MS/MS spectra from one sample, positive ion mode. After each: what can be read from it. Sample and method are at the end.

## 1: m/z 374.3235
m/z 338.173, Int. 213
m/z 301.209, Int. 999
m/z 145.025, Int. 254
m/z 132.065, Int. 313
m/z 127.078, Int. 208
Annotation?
Ion formula C21H44NO4+; adduct and structure open. This scan alone may not settle the call. Retention time: 24.4 min.

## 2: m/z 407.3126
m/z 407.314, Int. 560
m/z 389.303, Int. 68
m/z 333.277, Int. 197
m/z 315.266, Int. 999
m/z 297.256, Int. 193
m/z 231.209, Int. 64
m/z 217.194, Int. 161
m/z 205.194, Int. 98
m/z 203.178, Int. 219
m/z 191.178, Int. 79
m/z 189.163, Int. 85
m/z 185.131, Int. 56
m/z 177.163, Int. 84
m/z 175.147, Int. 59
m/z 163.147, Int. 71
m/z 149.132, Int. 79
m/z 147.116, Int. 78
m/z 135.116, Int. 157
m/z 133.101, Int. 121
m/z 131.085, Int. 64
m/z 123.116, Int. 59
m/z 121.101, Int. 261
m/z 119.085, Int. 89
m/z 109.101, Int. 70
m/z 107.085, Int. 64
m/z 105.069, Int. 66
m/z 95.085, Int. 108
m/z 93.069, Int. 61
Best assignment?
Ion C25H43O4+, likely [M+H]+ of C25H42O4; structure open. Retention time: 24.3 min.
Assigned peaks: 93.069 = C7H9+; 95.085 = C7H11+; 105.069 = C8H9+; 107.085 = C8H11+; 109.101 = C8H13+; 119.085 = C9H11+; 121.101 = C9H13+; 123.116 = C9H15+; 131.085 = C10H11+; 133.101 = C10H13+; 135.116 = C10H15+; 147.116 = C11H15+; 149.132 = C11H17+; 163.147 = C12H19+; 175.147 = C13H19+; 177.163 = C13H21+; 185.131 = C14H17+; 189.163 = C14H21+; 191.178 = C14H23+; 203.178 = C15H23+; 205.194 = C15H25+; 217.194 = C16H25+; 231.209 = C17H27+; 297.256 = C22H33+; 315.266 = C22H35O+ (C3H8O3 lost); 333.277 = C22H37O2+ (C3H6O2 lost); 389.303 = C25H41O3+ (H2O lost); 407.314 = C25H43O4+ precursor

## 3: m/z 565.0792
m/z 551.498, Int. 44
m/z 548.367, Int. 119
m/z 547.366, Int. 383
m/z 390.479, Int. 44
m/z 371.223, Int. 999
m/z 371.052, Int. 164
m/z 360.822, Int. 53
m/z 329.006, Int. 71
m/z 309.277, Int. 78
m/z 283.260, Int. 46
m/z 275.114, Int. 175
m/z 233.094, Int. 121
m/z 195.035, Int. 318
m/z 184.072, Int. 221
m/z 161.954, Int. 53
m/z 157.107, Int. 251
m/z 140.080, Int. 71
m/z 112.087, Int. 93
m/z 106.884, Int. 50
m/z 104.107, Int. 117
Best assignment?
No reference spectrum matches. No formula scored well. By mass alone: 140.080 C6H10N3O+, 104.107 C5H14NO+. Retention time: 24.8 min.

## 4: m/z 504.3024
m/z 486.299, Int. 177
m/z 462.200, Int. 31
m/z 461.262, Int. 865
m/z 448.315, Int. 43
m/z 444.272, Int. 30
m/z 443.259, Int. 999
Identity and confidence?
Ion formula probably C23H48NNaO7P+. Retention time: 23.8 min.

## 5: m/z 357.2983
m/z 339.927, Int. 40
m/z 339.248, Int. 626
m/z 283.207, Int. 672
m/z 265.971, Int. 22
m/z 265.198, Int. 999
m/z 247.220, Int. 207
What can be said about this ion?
Ion formula C21H41O4+; adduct and structure open. This scan alone may not settle the call. Some main peaks are unassigned, so the spectrum may be mixed. Retention time: 25.4 min.

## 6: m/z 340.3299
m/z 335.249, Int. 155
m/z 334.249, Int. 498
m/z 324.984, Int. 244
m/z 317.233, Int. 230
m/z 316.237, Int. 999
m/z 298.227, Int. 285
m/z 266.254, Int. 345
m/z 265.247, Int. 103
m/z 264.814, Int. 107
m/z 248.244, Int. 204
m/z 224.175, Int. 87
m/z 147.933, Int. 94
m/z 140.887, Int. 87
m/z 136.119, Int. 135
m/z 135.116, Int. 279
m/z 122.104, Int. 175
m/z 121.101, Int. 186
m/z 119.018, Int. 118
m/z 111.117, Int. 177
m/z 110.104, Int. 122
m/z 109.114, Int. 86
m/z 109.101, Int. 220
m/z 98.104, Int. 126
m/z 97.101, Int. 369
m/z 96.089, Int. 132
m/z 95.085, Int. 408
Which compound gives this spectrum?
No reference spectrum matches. No formula scored well. By mass alone: 135.116 C10H15+, 121.101 C9H13+, 111.117 C8H15+, 109.101 C8H13+, 97.101 C7H13+, 95.085 C7H11+. Retention time: 24.2 min.

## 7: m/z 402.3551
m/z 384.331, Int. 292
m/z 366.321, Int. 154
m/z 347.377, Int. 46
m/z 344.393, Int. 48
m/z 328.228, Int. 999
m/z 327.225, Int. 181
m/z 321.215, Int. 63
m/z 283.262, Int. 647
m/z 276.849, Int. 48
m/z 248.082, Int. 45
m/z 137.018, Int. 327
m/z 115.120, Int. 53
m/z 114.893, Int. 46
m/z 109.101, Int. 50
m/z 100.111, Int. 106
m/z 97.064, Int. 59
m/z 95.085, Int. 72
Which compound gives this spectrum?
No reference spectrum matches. No formula scored well. By mass alone: 109.101 C8H13+, 100.111 C6H14N+, 95.085 C7H11+. Retention time: 24.6 min.

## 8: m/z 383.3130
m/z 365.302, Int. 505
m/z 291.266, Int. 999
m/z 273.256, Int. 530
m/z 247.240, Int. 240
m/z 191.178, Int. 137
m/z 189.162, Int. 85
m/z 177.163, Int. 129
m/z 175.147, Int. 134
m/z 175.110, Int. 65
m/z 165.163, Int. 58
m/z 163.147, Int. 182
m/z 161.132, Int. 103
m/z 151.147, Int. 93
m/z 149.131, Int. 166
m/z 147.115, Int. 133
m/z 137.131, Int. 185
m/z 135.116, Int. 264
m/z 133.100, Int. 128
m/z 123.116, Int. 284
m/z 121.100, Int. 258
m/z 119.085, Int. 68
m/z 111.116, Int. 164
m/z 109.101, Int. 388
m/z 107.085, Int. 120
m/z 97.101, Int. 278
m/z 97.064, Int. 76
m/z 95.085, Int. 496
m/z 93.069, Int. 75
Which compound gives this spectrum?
Tentatively the lipid MG 20:2 (C23H42O4, [M+H]+). Retention time: 25.6 min.
Assigned peaks: 93.069 = C7H9+; 95.085 = C7H11+; 97.064 = C6H9O+; 97.101 = C7H13+; 107.085 = C8H11+; 109.101 = C8H13+; 111.116 = C8H15+; 119.085 = C9H11+; 121.100 = C9H13+; 123.116 = C9H15+; 133.100 = C10H13+; 135.116 = C10H15+; 137.131 = C10H17+; 147.115 = C11H15+; 149.131 = C11H17+; 151.147 = C11H19+; 161.132 = C12H17+; 163.147 = C12H19+; 165.163 = C12H21+; 175.110 = C12H15O+; 175.147 = C13H19+; 177.163 = C13H21+; 189.162 = C14H21+; 191.178 = C14H23+; 247.240 = C18H31+; 273.256 = C20H33+; 291.266 = C20H35O+ (C3H8O3 lost); 365.302 = C23H41O3+ (H2O lost)

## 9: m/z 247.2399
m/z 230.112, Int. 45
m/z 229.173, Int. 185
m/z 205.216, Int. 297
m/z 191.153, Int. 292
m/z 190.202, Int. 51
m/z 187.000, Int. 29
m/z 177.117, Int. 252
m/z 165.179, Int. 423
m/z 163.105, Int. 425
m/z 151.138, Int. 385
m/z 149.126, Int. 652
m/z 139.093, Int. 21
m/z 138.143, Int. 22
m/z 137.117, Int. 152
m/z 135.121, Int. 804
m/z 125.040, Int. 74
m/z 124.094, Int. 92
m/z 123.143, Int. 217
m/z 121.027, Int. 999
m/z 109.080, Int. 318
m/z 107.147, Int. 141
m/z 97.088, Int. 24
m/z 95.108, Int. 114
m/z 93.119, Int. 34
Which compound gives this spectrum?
Ion formula C18H31+; adduct and structure open. This scan alone may not settle the call. Some main peaks are unassigned, so the spectrum may be mixed. Retention time: 24.5 min.

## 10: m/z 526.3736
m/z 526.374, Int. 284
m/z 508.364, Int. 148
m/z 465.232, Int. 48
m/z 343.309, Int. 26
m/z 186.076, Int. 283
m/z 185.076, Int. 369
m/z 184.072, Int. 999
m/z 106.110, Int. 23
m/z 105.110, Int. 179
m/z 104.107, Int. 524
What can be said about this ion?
Ion formula probably C26H55NO7P+. The selected precursor is its M+2 isotope peak. Retention time: 25.6 min.

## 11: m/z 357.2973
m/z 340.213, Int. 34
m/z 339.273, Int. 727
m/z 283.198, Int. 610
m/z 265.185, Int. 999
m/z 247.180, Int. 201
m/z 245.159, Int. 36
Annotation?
Ion formula C21H41O4+; adduct and structure open. This scan alone may not settle the call. Some main peaks are unassigned, so the spectrum may be mixed. Retention time: 24.3 min.

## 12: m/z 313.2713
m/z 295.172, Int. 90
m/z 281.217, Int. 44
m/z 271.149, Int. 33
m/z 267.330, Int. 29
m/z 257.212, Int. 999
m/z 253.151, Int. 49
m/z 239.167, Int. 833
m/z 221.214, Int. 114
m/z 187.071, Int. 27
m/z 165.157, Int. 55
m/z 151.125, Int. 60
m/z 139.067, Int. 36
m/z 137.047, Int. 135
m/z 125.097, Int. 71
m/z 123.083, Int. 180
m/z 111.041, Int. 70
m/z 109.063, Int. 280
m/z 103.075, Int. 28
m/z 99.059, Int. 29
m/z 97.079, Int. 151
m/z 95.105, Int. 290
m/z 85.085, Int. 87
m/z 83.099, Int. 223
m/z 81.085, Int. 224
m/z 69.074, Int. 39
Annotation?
Ion formula C19H37O3+; adduct and structure open. This scan alone may not settle the call. Some main peaks are unassigned, so the spectrum may be mixed. Retention time: 24.1 min.

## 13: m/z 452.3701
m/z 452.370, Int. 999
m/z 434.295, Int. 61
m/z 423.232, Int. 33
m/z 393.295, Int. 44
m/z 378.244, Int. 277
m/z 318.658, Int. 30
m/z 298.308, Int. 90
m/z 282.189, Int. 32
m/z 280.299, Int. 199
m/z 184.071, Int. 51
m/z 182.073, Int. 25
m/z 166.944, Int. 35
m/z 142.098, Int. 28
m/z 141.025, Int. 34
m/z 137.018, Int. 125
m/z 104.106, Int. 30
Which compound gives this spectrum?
Ion formula probably C27H50NO4+. The call may need more than this one scan. Retention time: 24.3 min.

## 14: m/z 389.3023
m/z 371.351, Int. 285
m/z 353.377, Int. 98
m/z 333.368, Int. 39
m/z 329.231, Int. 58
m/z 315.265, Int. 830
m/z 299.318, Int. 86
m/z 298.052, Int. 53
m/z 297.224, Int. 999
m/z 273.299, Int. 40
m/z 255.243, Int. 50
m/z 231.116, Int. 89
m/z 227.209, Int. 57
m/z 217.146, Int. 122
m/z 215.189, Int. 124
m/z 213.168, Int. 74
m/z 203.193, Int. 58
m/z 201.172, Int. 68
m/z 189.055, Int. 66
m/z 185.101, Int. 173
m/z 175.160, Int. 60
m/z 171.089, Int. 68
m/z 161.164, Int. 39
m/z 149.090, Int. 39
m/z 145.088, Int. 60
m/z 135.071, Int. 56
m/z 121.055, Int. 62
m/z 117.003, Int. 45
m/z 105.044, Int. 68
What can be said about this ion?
Ion formula C25H41O3+; adduct and structure open. This scan alone may not settle the call. Some main peaks are unassigned, so the spectrum may be mixed. Retention time: 24.4 min.

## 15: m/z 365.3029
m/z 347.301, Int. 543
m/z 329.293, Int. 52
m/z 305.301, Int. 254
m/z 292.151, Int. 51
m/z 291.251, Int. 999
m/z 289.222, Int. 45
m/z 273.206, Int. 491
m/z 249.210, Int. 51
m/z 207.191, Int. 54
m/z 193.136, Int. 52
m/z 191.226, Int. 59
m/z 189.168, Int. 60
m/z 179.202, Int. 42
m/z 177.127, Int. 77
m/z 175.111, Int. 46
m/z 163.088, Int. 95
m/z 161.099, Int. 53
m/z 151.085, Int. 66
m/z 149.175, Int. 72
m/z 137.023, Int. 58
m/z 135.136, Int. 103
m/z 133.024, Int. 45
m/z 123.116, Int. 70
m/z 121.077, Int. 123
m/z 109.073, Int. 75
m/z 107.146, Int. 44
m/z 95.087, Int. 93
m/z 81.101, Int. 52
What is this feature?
Ion formula C23H41O3+; adduct and structure open. This scan alone may not settle the call. Some main peaks are unassigned, so the spectrum may be mixed. Retention time: 25.6 min.

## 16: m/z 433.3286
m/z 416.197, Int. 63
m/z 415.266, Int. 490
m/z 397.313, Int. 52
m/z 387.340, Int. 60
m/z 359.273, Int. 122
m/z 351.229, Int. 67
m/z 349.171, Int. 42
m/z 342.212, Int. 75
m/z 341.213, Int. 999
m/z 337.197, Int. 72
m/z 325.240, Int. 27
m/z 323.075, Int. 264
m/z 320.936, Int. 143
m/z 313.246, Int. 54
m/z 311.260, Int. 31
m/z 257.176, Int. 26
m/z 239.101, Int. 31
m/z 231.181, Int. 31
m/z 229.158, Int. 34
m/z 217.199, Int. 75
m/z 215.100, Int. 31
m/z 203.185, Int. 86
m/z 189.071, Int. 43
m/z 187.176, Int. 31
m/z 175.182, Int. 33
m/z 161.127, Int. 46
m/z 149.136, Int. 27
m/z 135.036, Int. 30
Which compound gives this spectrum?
Ion formula probably C27H45O4+. This scan alone may not settle the call. Some main peaks are unassigned, so the spectrum may be mixed. Retention time: 25.6 min.

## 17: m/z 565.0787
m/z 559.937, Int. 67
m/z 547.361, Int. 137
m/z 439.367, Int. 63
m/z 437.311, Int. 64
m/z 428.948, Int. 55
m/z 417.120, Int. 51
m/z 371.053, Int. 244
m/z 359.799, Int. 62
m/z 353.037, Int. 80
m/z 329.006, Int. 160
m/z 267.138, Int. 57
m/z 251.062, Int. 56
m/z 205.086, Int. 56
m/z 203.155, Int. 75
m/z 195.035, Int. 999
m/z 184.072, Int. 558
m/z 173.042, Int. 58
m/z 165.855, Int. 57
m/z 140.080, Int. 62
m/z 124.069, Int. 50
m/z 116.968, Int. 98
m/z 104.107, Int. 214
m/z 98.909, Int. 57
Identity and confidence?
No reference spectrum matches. No formula scored well. By mass alone: 140.080 C6H10N3O+, 104.107 C5H14NO+. Retention time: 25.9 min.

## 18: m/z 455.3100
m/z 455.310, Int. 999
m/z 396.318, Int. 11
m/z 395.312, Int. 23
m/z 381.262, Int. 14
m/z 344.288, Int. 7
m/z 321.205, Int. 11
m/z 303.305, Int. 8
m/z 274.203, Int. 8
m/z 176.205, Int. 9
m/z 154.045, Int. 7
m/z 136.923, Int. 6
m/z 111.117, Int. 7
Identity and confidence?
Ion formula probably C27H44NaO4+. Another ion of the same compound would help confirm this. Retention time: 25.8 min.

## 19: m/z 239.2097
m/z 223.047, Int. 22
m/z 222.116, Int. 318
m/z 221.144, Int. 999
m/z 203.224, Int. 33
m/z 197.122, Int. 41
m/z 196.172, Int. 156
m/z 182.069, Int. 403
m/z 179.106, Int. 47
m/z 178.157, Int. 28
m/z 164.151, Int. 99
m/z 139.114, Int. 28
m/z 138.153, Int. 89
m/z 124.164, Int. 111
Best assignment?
Ion formula C14H27N2O+; adduct and structure open. This scan alone may not settle the call. Some main peaks are unassigned, so the spectrum may be mixed. Retention time: 24.6 min.

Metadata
Organism: Mus musculus
Preparation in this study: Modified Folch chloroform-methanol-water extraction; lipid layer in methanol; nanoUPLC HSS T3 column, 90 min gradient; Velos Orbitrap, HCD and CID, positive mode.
This injection: material: lung; strain: C57BL/6J; method: LC-MS/MS lipidomics, HSS T3 column, Velos Orbitrap, positive mode
Dataset: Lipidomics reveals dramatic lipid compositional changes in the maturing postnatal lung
